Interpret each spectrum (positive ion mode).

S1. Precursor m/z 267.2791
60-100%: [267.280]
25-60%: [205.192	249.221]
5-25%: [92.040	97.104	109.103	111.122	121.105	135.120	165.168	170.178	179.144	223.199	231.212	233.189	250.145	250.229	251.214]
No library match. No confident formula. Low-mass fragments fit 109.103 C8H13+. It comes off at 353 s.

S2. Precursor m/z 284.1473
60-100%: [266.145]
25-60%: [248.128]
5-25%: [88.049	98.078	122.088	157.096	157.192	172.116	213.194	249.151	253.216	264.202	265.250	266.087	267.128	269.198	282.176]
Best ion formula, uncertain: C14H22NO5+. This scan alone may not settle the call. Some main peaks are unassigned, so the spectrum may be mixed. It comes off at 58 s.

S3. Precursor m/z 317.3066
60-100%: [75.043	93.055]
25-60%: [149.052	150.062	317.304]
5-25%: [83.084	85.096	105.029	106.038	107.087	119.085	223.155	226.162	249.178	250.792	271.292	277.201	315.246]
Composition C19H41O3+; not identified further. This scan alone may not settle the call. It comes off at 453 s.

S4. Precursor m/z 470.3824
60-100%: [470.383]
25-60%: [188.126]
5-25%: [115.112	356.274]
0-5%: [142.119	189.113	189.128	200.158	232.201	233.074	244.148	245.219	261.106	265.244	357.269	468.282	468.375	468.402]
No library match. Tentative formulas, best first: C27H52NO5+ (55% of fragment height). It comes off at 343 s.

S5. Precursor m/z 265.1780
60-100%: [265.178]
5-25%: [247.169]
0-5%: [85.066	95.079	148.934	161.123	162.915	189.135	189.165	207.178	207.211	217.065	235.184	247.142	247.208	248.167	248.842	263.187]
Best ion formula, uncertain: C14H26NaO3+. Another ion of the same compound would help confirm this. It comes off at 311 s.

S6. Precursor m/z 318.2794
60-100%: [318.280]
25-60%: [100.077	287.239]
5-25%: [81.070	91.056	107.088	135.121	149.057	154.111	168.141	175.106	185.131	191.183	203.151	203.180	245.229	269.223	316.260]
Best ion formula, uncertain: C21H36NO+. It comes off at 420 s.

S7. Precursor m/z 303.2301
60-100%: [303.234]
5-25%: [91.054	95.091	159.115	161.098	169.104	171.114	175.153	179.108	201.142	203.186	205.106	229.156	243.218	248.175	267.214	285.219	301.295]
Best ion formula, uncertain: C20H31O2+. It comes off at 359 s.

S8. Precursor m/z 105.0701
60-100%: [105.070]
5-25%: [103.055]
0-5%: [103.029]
Best ion formula, uncertain: C8H9+. Another ion of the same compound would help confirm this. It comes off at 52 s.

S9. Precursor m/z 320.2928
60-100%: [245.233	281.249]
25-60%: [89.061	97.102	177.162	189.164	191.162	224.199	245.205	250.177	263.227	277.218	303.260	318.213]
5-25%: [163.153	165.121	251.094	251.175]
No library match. No confident formula. Low-mass fragments fit 97.102 C7H13+, 89.061 C4H9O2+. Often a marker: 89.061 (polyethylene glycol unit); isomers are possible. It comes off at 437 s.

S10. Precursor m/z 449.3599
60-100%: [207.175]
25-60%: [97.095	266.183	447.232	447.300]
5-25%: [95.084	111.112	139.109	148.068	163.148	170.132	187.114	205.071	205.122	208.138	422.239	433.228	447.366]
Best ion formula, uncertain: C28H49O4+. Some main peaks are unassigned, so the spectrum may be mixed. It comes off at 312 s.

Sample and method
Organism or sample type: Homo sapiens
Instrument: maXis
Study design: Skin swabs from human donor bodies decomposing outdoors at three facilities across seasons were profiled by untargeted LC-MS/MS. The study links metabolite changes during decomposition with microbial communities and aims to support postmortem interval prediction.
Treatment: decomposition of donor body outdoors
Clinical group: deceased
Extract: 80% methanol
Material: skin swab
Method: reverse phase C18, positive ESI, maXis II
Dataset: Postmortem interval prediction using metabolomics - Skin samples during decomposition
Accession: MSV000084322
